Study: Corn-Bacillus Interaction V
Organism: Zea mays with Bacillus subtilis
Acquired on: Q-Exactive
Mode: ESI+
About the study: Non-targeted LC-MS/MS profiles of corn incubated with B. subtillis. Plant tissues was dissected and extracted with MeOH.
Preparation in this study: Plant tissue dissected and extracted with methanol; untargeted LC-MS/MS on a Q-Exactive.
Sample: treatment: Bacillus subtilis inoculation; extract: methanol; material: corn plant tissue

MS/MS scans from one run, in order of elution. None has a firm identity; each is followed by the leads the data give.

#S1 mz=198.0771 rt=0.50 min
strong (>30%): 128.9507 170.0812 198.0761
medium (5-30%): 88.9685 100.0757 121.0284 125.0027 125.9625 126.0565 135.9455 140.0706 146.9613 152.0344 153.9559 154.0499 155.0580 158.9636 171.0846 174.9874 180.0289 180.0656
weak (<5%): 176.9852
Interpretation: Losses from the precursor: H2O to 180.0656, CO to 170.0812, C2H6O to 152.0344. Low-mass fragments fit 170.0812 C8H12NO3+, 154.0499 C7H8NO3+, 140.0706 C7H10NO2+, 100.0757 C5H10NO+. No formula scored well. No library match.

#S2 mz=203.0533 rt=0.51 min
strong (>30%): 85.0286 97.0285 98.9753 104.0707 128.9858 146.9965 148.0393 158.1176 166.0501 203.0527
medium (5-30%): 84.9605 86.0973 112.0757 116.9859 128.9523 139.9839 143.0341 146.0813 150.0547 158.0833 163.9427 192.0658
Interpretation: Low-mass fragments fit 143.0341 C6H7O4+, 97.0285 C5H5O2+, 85.0286 C4H5O2+. No formula scored well. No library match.

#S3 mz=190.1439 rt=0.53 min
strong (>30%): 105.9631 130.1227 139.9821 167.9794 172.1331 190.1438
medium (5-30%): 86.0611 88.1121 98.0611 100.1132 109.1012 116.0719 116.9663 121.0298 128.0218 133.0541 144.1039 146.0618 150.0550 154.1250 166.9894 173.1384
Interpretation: Ion C9H20NO3+, likely [M+H]+ of C9H19NO3; structure open.

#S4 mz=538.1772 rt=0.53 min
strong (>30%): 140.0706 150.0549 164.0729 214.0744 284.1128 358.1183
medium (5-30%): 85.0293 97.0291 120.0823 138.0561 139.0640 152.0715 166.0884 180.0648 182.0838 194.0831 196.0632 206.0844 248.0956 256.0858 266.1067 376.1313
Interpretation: Low-mass fragments fit 140.0706 C7H10NO2+, 97.0291 C5H5O2+. No formula scored well. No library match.

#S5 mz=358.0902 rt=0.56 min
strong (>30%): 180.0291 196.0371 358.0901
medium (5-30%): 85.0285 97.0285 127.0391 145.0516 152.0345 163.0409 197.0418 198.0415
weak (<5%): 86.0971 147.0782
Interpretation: Losses from the precursor: C6H10O5 to 196.0371. Low-mass fragments fit 127.0391 C6H7O3+, 97.0285 C5H5O2+, 85.0285 C4H5O2+. No formula scored well. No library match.

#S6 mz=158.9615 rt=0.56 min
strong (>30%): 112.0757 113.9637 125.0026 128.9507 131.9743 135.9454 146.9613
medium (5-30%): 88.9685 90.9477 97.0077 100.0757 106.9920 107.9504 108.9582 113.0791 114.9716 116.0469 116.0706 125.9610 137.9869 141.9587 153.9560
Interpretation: Reads as inorganic or metal-containing ion. Estimated probability 0.80.

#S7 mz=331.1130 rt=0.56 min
strong (>30%): 152.0343 [C7H6NO3+]
medium (5-30%): 85.0285 [C4H5O2+] 150.0551 [C8H8NO2+] 153.0377 168.0292 [C7H6NO4+] 169.0331
weak (<5%): 97.0284 127.0391
Interpretation: Ion C13H19N2O8+, likely [M+NH4]+ of C13H15NO8; structure open. Estimated probability 0.71.

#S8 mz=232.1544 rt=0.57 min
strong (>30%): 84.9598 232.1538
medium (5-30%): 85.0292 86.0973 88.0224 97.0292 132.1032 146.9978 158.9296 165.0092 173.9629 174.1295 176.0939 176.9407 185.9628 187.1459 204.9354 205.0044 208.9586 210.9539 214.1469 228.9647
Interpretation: Ion formula probably C11H22NO4+. Some main peaks are unassigned, so the spectrum may be mixed.

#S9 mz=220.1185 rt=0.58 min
strong (>30%): 90.0550 [C3H8NO2+] 202.1075 [C9H16NO4+ (H2O lost)] 202.1437 220.1179 [precursor]
medium (5-30%): 85.0648 [C5H9O+] 98.0237 [C4H4NO2+] 103.0389 [C4H7O3+] 103.0754 [C5H11O2+ from *C(O)C(C)(C)CO] 116.0342 [C4H6NO3+ from *C(=O)NCCC(=O)O] 124.0758 [C7H10NO+ (C2H8O4 lost)] 142.0864 [C7H12NO2+ (C2H6O3 lost)] 146.0812 [C6H12NO3+ from *NC(=O)C(O)C(C)(C)CO] 159.0289 184.0968 [C9H14NO3+ (2 H2O lost)] 191.1179 203.1469
weak (<5%): 75.0442 86.0965 [C5H12N+] 95.0490 [C6H7O+] 160.0323 178.1224 203.1109
Interpretation: [M+H]+ of C9H17NO5, probably pantothenic acid, CC(C)(CO)C(O)C(=O)NCCC(=O)O. Estimated probability 0.83.
Possible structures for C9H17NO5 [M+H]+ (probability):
- 83% pantothenic acid, CC(C)(CO)C(O)C(=O)NCCC(=O)O
- 17% not listed

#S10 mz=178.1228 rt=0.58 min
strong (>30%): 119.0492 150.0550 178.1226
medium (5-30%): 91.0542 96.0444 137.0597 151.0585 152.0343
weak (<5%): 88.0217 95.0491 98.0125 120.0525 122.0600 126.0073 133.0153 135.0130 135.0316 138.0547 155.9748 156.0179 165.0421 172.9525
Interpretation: Ion formula probably C11H16NO+.

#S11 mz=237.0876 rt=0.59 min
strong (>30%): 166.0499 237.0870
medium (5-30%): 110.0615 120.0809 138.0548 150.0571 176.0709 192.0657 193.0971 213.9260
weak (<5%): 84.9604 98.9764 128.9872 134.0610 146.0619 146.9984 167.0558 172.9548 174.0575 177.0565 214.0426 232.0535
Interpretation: Likely calcium adduct ion: CaC5H17N4O4+. Estimated probability 0.54.

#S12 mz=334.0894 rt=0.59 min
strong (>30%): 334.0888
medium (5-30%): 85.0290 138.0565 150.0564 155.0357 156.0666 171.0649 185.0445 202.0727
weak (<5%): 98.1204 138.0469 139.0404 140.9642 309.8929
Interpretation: Ion formula probably C14H17NNaO7+. This ion alone may not settle the call.

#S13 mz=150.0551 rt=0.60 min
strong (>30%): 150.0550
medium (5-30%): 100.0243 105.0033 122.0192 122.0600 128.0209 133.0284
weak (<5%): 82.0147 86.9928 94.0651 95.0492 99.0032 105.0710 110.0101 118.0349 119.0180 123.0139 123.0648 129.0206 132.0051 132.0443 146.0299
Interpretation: Ion formula probably C8H8NO2+. A better scan would help confirm this.

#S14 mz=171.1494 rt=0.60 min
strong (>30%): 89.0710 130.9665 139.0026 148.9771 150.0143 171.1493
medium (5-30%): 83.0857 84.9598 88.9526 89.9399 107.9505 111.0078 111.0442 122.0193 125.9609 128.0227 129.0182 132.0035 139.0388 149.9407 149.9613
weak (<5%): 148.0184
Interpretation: Ion formula probably C9H19N2O+. The call may need more than this one scan. Some main peaks are unassigned, so the spectrum may be mixed.

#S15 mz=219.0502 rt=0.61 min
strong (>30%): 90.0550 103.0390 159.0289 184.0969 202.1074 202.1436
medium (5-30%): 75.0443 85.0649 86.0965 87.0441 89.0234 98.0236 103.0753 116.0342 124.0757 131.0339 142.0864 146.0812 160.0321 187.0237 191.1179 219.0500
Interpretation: Ion formula probably C8H11O7+. A better scan would help confirm this. Some main peaks are unassigned, so the spectrum may be mixed.

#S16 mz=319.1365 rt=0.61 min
strong (>30%): 319.1361 [precursor]
medium (5-30%): 81.0336 [C5H5O+] 85.0285 [C4H5O2+] 97.0284 [C5H5O2+] 99.0442 [C5H7O2+] 101.0598 [C5H9O2+] 109.0285 [C6H5O2+] 127.0390 [C6H7O3+] 177.0070
weak (<5%): 87.0077 [C3H3O3+] 98.9765 116.9873 157.0843 [C6H14NaO3+] 181.0888 195.0179 199.0965 [C10H15O4+] 213.0422 231.0505 235.0164 247.0164 253.0269 265.0272
Interpretation: Ion C12H24NaO8+, likely [M+Na]+ of C12H24O8; structure open. A better scan would help confirm this. Estimated probability 0.72.

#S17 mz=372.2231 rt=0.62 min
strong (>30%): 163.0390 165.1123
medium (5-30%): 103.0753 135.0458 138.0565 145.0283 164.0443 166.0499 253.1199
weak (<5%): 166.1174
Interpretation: Low-mass fragments fit 165.1123 C7H17O4+, 103.0753 C5H11O2+. No formula scored well. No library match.

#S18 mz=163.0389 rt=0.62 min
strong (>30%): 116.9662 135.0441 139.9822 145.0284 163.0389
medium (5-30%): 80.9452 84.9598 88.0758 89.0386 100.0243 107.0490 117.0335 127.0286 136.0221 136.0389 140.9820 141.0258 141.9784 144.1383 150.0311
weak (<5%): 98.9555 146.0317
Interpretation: Ion formula probably C9H7O3+. Some main peaks are unassigned, so the spectrum may be mixed.

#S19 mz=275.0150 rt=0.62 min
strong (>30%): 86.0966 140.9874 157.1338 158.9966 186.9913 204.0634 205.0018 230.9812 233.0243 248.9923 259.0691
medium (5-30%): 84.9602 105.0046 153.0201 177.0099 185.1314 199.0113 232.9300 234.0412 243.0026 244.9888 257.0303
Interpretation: No formula scored well. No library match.

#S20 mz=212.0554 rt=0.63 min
strong (>30%): 110.0601 [C6H8NO+] 111.0441 [C6H7O2+] 138.0550 [C7H8NO2+ (C2H2O3 lost)] 139.0390 [C7H7O3+ (C2H3NO2 lost)]
medium (5-30%): 139.0603 140.0423 166.0499 [C8H8NO3+ (CH2O2 lost)]
weak (<5%): 88.0757 95.0492 186.9915
Interpretation: [M+H]+ of C9H9NO5, probably DIMBOA, COc1ccc2c(c1)OC(O)C(=O)N2O. Estimated probability 0.74.
Possible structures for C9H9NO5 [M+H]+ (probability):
- 74% DIMBOA, COc1ccc2c(c1)OC(O)C(=O)N2O
- 3% 2,5-dihydroxy-7-methoxy-4H-1,4-benzoxazin-3-one, COc1cc(O)c2c(c1)OC(O)C(=O)N2
- 23% not listed

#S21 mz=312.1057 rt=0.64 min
strong (>30%): 150.0551 [C8H8NO2+] 180.0882
medium (5-30%): 84.9598 85.0286 [C4H5O2+] 97.0284 [C5H5O2+] 115.0755 [C6H11O2+] 127.0391 [C6H7O3+] 139.0389 [C7H7O3+] 151.0586 173.0126 201.0099 219.0174 244.9962 263.0072
weak (<5%): 109.0295 122.0613 135.1031 162.0577 181.0928 186.9940 208.9767 267.0046
Interpretation: Ion formula probably C14H18NO7+. Estimated probability 0.72.

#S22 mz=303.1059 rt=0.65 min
strong (>30%): 101.0598 [C5H9O2+]
medium (5-30%): 81.0337 [C5H5O+] 85.0285 [C4H5O2+] 97.0286 [C5H5O2+] 99.0441 [C5H7O2+] 100.0757 102.0631 102.0913 109.0285 [C6H5O2+] 111.0441 [C6H7O2+] 127.0390 [C6H7O3+] 139.0028 143.0343 [C6H7O4+] 157.0155 199.0978 213.0394 [C9H9O6+ (C4H10O2 lost)] 219.0213 231.0504 [C9H11O7+ (C4H8O lost)] 244.9970 263.0079 285.0964 [C13H17O7+ (H2O lost)] 303.1089 [precursor]
Interpretation: Ion formula probably C13H19O8+. This ion alone may not settle the call. Estimated probability 0.64.
